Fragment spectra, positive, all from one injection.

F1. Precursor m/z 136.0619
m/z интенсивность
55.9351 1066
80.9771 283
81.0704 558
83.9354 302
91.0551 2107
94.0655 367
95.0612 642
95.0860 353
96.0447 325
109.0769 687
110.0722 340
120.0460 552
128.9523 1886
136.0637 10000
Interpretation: Tentative composition C5H6N5+. Retention time: 4.7 min.

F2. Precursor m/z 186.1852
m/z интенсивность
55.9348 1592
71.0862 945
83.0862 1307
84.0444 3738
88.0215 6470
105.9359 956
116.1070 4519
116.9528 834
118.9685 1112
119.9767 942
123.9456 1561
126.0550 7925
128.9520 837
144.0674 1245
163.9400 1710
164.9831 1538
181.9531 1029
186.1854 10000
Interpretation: Tentative composition C11H24NO+. Some main peaks are unassigned, so the spectrum may be mixed. Retention time: 4.9 min.

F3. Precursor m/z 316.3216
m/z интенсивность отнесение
52.9563 171
57.0707 362 C4H9+
70.0658 302 C4H8N+
71.0862 301 C5H11+
83.0862 194 C6H11+
85.1018 206 C6H13+
88.0716 254
88.0758 1456 C4H10NO+
95.0863 225 C7H11+
106.0861 3022 C4H12NO2+
160.0250 173
179.0361 201
187.0520 184
198.9525 204
252.2031 192
257.2347 190
305.8273 204
316.3202 10000 precursor
Interpretation: Tentative composition C19H42NO2+. Retention time: 5.0 min.
Structure candidates, most likely first: Methyl stearate, CCCCCCCCCCCCCCCCCC(=O)OC as [M+NH4]+ (0.30) | FA 19:0, CCCCCCCCCCCCCCCCCCC(=O)O as [M+NH4]+ (0.10) | 2-[2-hydroxyethyl(pentadecyl)amino]ethanol, CCCCCCCCCCCCCCCN(CCO)CCO as [M+H]+ (0.04) | none of these (0.56)

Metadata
Mass spectrometer: Q-Exactive
Sample metadata: run type: blank
Data set: Mouse Fecal Metabolites
Accession: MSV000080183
